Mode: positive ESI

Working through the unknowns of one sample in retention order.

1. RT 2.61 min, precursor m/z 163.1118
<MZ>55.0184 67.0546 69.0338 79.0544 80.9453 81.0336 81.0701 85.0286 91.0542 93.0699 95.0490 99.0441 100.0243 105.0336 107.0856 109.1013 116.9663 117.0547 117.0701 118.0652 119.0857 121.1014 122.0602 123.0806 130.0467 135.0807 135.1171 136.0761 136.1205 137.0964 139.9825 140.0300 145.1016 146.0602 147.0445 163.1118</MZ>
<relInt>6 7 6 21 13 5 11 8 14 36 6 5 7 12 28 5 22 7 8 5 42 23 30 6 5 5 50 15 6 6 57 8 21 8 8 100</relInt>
<label>"C3H3O+" "C5H7+ (C6H8O lost)" "C4H5O+ (C7H10 lost)" "C6H7+ (C5H8O lost)" "" "C5H5O+ (C6H10 lost)" "C6H9+ (C5H6O lost)" "" "C7H7+ (C4H8O lost)" "C7H9+ (C4H6O lost)" "C6H7O+ (C5H8 lost)" "" "" "C7H5O+ (C4H10 lost)" "C8H11+ (C3H4O lost)" "C8H13+ (C3H2O lost)" "" "" "C9H9+ (C2H6O lost)" "" "C9H11+ (C2H4O lost)" "C9H13+ (C2H2O lost)" "" "C8H11O+ (C3H4 lost)" "" "C9H11O+ (C2H4 lost)" "C10H15+ (CO lost)" "" "" "C9H13O+ (C2H2 lost)" "" "" "C11H13+ (H2O lost)" "" "" "precursor"</label>
Composition C11H15O+; not identified further. (p = 1.00)

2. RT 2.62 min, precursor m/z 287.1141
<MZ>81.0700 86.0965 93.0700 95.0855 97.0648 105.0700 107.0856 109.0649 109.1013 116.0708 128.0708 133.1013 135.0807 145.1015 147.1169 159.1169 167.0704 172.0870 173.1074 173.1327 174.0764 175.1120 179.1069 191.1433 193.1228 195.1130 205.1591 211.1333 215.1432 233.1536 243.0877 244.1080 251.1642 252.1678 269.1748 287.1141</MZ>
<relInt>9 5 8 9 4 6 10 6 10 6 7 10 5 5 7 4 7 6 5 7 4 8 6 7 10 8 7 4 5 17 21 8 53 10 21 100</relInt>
Composition C14H15N4O3+; not identified further. A better scan would help confirm this.

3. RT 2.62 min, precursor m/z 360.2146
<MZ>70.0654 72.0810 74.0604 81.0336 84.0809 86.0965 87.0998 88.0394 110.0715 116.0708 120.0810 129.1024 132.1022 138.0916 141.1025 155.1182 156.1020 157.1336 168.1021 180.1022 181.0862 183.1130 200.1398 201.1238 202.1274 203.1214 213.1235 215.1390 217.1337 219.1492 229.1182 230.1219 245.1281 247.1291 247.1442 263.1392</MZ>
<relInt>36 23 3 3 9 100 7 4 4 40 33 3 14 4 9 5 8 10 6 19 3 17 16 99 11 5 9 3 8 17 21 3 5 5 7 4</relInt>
<label>"C4H8N+" "C4H10N+" "" "" "C5H10N+" "C5H12N+" "" "" "" "C5H10NO2+" "C8H10N+" "" "C6H14NO2+" "" "C7H13N2O+" "C8H15N2O+" "C8H14NO2+" "C8H17N2O+" "C9H14NO2+" "C10H14NO2+" "" "C9H15N2O2+" "C9H18N3O2+" "C9H17N2O3+" "" "" "C10H17N2O3+" "" "C13H17N2O+" "C13H19N2O+" "C10H17N2O4+" "" "C14H17N2O2+" "C10H19N2O5+" "C14H19N2O2+" "C14H19N2O3+ (C2H11NO3 lost)"</label>
Tentatively Leu-Asp-Ile, CCC(C)C(NC(=O)C(CC(=O)O)NC(=O)C(N)CC(C)C)C(=O)O or a related isomer (C16H29N3O6, [M+H]+). (p = 0.51).
Structure candidates for C16H29N3O6 [M+H]+, most likely first: 13% Ile-Asp-Ile, CCC(C)C(N)C(=O)NC(CC(=O)O)C(=O)NC(C(=O)O)C(C)CC; 8% Leu-Asp-Ile, CCC(C)C(NC(=O)C(CC(=O)O)NC(=O)C(N)CC(C)C)C(=O)O; 6% Ile-Asp-Leu, CCC(C)C(N)C(=O)NC(CC(=O)O)C(=O)NC(CC(C)C)C(=O)O; 6% Leu-Asp-Leu, CC(C)CC(N)C(=O)NC(CC(=O)O)C(=O)NC(CC(C)C)C(=O)O; 67% not listed

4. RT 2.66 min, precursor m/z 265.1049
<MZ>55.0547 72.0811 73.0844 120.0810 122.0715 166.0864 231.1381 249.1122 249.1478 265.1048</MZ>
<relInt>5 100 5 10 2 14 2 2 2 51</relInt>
Best ion formula, uncertain: C12H18NaO5+. A better scan would help confirm this. Much of the strong signal is not assigned to this ion.

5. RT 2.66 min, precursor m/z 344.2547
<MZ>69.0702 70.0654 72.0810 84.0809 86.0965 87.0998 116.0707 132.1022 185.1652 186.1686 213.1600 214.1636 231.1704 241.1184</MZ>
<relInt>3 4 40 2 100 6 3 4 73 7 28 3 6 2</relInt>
<label>"" "" "C4H10N+" "" "C5H12N+" "" "" "C6H14NO2+" "C10H21N2O+" "" "C11H21N2O2+" "" "C11H23N2O3+" ""</label>
Tentatively Val-Leu-Ile, CCC(C)C(NC(=O)C(CC(C)C)NC(=O)C(N)C(C)C)C(=O)O or a related isomer (C17H33N3O4, [M+H]+). Class: Polypeptides. (p = 0.52).
Structure candidates for C17H33N3O4 [M+H]+, most likely first: 6% Val-Ile-Ile, CCC(C)C(NC(=O)C(NC(=O)C(N)C(C)C)C(C)CC)C(=O)O; 4% Val-Ile-Leu, CCC(C)C(NC(=O)C(N)C(C)C)C(=O)NC(CC(C)C)C(=O)O; 3% Val-Leu-Ile, CCC(C)C(NC(=O)C(CC(C)C)NC(=O)C(N)C(C)C)C(=O)O; 87% not listed

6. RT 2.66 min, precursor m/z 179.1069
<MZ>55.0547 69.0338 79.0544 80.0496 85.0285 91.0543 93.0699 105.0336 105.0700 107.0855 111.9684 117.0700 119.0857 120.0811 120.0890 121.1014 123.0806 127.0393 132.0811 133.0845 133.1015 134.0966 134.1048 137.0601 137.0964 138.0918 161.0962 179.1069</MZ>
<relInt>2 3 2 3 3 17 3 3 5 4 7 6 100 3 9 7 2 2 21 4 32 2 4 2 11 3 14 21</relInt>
<label>"" "" "" "" "" "C7H7+ (C4H8O2 lost)" "" "" "C8H9+ (C3H6O2 lost)" "C8H11+ (C3H4O2 lost)" "" "C9H9+ (C2H6O2 lost)" "C9H11+ (C2H4O2 lost)" "" "" "C9H13+ (C2H2O2 lost)" "" "" "" "" "C10H13+ (CH2O2 lost)" "" "" "" "C9H13O+ (C2H2O lost)" "" "C11H13O+ (H2O lost)" "precursor"</label>
Ion C11H15O2+, likely [M+H]+ of C11H14O2; structure open. (p = 0.76)

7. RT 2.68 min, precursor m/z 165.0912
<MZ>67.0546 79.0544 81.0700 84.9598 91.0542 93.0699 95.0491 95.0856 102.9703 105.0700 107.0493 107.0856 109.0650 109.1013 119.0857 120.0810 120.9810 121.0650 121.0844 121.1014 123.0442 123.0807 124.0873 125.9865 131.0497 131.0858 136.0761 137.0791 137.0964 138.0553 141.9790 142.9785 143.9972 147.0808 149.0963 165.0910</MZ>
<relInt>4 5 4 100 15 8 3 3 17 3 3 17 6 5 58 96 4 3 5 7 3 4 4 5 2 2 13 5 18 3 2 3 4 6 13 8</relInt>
Precursor loses CO to 137.0964, CH2O2 to 119.0857. By mass alone: 149.0963 C10H13O+, 137.0964 C9H13O+, 136.0761 C8H10NO+, 121.1014 C9H13+, 120.0810 C8H10N+, 119.0857 C9H11+, 109.0650 C7H9O+, 107.0856 C8H11+, 93.0699 C7H9+, 91.0542 C7H7+.

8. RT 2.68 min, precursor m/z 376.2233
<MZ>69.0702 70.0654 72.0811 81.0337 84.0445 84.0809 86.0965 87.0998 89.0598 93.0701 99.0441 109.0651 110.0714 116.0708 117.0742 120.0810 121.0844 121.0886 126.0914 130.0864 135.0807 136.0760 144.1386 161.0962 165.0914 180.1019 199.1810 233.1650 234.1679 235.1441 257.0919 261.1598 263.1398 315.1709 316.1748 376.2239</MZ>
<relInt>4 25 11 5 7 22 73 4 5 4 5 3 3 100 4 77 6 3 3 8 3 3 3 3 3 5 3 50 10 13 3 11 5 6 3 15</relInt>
<label>"" "C4H8N+" "C4H10N+" "C5H5O+" "C4H6NO+" "C5H10N+" "C5H12N+" "" "" "" "C5H7O2+" "" "" "C5H10NO2+" "" "C8H10N+" "" "" "" "C6H12NO2+" "" "" "" "" "" "C10H14NO2+" "" "C14H21N2O+" "" "C13H19N2O2+" "" "C15H21N2O2+" "C14H19N2O3+" "C18H23N2O3+ (C2H7NO lost)" "" "precursor"</label>
Tentatively Leu-Phe-Pro, CC(C)CC(N)C(=O)NC(Cc1ccccc1)C(=O)N1CCCC1C(=O)O or a related isomer (C20H29N3O4, [M+H]+). (p = 0.52).
Structure candidates for C20H29N3O4 [M+H]+, most likely first: 7% Leu-Phe-Pro, CC(C)CC(N)C(=O)NC(Cc1ccccc1)C(=O)N1CCCC1C(=O)O; 3% Ile-Phe-Pro, CCC(C)C(N)C(=O)NC(Cc1ccccc1)C(=O)N1CCCC1C(=O)O; 90% not listed

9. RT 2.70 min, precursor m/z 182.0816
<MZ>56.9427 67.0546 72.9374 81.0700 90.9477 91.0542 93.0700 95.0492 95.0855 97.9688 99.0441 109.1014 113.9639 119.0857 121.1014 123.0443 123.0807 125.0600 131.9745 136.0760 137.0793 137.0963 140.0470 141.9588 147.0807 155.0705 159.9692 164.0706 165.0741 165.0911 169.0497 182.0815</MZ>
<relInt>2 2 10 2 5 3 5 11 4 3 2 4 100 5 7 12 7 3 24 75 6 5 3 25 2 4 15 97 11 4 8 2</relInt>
<label>"" "" "" "" "" "" "C7H9+ (C2H3NO3 lost)" "C6H7O+ (C3H5NO2 lost)" "C7H11+ (C2HNO3 lost)" "" "" "" "" "" "" "C7H7O2+ (C2H5NO lost)" "C8H11O+ (CHNO2 lost)" "" "" "C8H10NO+ (CH2O2 lost)" "" "" "" "" "" "C8H11O3+ (HCN lost)" "" "C9H10NO2+ (H2O lost)" "" "" "" "precursor"</label>
Ion C9H12NO3+, likely [M+H]+ of C9H11NO3; structure open. (p = 0.89)

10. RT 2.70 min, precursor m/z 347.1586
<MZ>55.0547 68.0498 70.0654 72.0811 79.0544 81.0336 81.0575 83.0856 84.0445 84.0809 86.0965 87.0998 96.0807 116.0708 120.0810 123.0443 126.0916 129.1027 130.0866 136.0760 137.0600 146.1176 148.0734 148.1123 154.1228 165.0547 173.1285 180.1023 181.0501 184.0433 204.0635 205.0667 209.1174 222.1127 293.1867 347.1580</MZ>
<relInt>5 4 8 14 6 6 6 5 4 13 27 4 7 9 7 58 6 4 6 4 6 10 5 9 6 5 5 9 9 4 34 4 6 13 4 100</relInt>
<label>"C4H7+" "C4H6N+" "C4H8N+" "C4H10N+" "C6H7+" "C5H5O+" "" "C6H11+" "C4H6NO+" "C5H10N+" "C5H12N+" "" "C6H10N+" "C5H10NO2+" "C8H10N+" "C7H7O2+" "C7H12NO+" "C6H13N2O+" "C6H12NO2+" "C8H10NO+" "C8H9O2+" "C7H16NO2+" "C7H11NNaO+" "C10H14N+" "C9H16NO+" "C9H9O3+" "C8H17N2O2+" "C10H14NO2+" "C9H9O4+" "" "C9H11NNaO3+" "" "C12H17O3+" "C12H16NO3+" "" "precursor"</label>
Best ion formula, uncertain: C16H24N2NaO5+. Another ion of the same compound would help confirm this. (p = 0.83)

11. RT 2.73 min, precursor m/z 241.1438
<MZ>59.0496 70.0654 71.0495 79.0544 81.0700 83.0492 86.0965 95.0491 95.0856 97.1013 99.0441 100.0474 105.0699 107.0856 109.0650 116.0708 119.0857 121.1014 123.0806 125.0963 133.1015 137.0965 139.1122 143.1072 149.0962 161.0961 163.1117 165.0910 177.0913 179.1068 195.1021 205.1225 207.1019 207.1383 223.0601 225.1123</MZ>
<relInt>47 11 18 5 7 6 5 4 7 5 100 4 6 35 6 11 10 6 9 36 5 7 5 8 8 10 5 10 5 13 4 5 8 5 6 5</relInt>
By mass alone: 149.0962 C10H13O+, 143.1072 C8H15O2+, 137.0965 C9H13O+, 125.0963 C8H13O+, 123.0806 C8H11O+, 121.1014 C9H13+, 119.0857 C9H11+, 109.0650 C7H9O+, 107.0856 C8H11+, 105.0699 C8H9+, 99.0441 C5H7O2+, 97.1013 C7H13+, 95.0856 C7H11+, 86.0965 C5H12N+, 83.0492 C5H7O+, 81.0700 C6H9+, 71.0495 C4H7O+, 70.0654 C4H8N+, 59.0496 C3H7O+.

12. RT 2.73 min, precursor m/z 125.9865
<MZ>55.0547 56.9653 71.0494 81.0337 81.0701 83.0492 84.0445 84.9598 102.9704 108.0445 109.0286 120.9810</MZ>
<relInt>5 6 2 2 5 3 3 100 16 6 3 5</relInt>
Likely calcium adduct ion: CaC3H4NO2+. (p = 0.65)

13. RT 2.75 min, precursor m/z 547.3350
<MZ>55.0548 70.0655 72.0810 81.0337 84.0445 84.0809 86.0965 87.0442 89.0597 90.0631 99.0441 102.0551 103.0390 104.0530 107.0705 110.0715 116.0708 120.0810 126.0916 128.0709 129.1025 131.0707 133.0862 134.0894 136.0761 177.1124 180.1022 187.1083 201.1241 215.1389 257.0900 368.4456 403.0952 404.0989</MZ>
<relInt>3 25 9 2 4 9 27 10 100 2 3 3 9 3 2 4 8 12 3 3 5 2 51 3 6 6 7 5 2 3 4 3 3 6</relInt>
By mass alone: 136.0761 C8H10NO+, 133.0862 C6H13O3+, 129.1025 C6H13N2O+, 120.0810 C8H10N+, 116.0708 C5H10NO2+, 103.0390 C4H7O3+, 89.0597 C4H9O2+, 87.0442 C4H7O2+, 86.0965 C5H12N+, 84.0809 C5H10N+, 72.0810 C4H10N+, 70.0655 C4H8N+.

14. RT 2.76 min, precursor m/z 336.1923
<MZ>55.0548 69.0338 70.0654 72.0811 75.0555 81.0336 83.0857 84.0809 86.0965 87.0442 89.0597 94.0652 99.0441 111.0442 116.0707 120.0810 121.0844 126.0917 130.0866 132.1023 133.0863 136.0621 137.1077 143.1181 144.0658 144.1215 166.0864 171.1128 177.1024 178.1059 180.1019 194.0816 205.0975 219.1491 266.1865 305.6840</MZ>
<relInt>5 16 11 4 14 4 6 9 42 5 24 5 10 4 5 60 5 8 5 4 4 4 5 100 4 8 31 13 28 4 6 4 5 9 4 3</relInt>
<label>"C4H7+" "C4H5O+" "C4H8N+" "" "C2H7N2O+" "C5H5O+" "C6H11+" "C5H10N+" "C5H12N+" "C4H7O2+" "" "C6H8N+" "C5H7O2+" "C6H7O2+" "C5H10NO2+" "C8H10N+" "" "C7H12NO+" "C6H12NO2+" "C6H14NO2+" "" "" "C8H13N2+" "C7H15N2O+" "" "" "C9H12NO2+" "C8H15N2O2+" "C10H13N2O+" "" "C10H14NO2+" "" "C11H13N2O2+" "C13H19N2O+" "C14H24N3O2+ (C3H2O2 lost)" ""</label>
Tentatively Gly-Leu-Phe, CC(C)CC(NC(=O)CN)C(=O)NC(Cc1ccccc1)C(=O)O or a related isomer (C17H25N3O4, [M+H]+). (p = 0.51).
Structure candidates for C17H25N3O4 [M+H]+, most likely first: 28% Gly-Leu-Phe, CC(C)CC(NC(=O)CN)C(=O)NC(Cc1ccccc1)C(=O)O; 5% Gly-Phe-Leu, CC(C)CC(NC(=O)C(Cc1ccccc1)NC(=O)CN)C(=O)O; 5% Gly-Phe-Ile, CCC(C)C(NC(=O)C(Cc1ccccc1)NC(=O)CN)C(=O)O; 5% Gly-Ile-Phe, CCC(C)C(NC(=O)CN)C(=O)NC(Cc1ccccc1)C(=O)O; 57% not listed

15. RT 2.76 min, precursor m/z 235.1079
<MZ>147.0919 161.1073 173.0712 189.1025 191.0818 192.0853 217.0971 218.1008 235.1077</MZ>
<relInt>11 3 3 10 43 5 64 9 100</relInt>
<label>"C9H11N2+ (C3H4O3 lost)" "C10H13N2+ (C2H2O3 lost)" "C10H9N2O+ (C2H6O2 lost)" "C11H13N2O+ (CH2O2 lost)" "C10H11N2O2+ (C2H4O lost)" "" "C12H13N2O2+ (H2O lost)" "" "precursor"</label>
[M+H]+ of C12H14N2O3; best candidate, uncertain: 4-(2-hydroxyethyl)-6,7-dimethyl-1H-quinoxaline-2,3-dione, Cc1cc2[nH]c(=O)c(=O)n(CCO)c2cc1C. (p = 0.56).
Structure candidates for C12H14N2O3 [M+H]+, most likely first: 56% 4-(2-hydroxyethyl)-6,7-dimethyl-1H-quinoxaline-2,3-dione, Cc1cc2[nH]c(=O)c(=O)n(CCO)c2cc1C; 44% not listed

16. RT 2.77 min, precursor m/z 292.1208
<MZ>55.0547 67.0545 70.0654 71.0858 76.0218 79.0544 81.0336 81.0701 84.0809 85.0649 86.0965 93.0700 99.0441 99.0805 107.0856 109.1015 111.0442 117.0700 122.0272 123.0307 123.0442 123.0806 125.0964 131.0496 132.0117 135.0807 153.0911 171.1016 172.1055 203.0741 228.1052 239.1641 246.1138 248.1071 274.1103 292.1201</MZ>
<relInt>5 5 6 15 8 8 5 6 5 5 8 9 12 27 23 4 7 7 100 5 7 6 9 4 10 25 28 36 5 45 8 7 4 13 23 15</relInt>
<label>"C4H7+" "C5H7+" "C4H8N+" "C5H11+" "C2H6NS+" "C6H7+" "C5H5O+" "C6H9+" "C5H10N+" "C5H9O+" "C5H12N+" "C7H9+" "C5H7O2+" "C6H11O+" "C8H11+" "C8H13+" "C6H7O2+" "C9H9+" "C3H8NO2S+" "" "C7H7O2+" "C8H11O+" "C8H13O+" "C9H7O+" "C4H6NO2S+" "C9H11O+" "C9H13O2+" "C9H15O3+" "" "C9H15O3S+ (C3H7NO2 lost)" "C11H18NO2S+ (CH2O2 + H2O lost)" "" "" "" "C12H20NO4S+ (H2O lost)" "precursor"</label>
Ion C12H22NO5S+, likely [M+H]+ of C12H21NO5S; structure open. (p = 0.85)
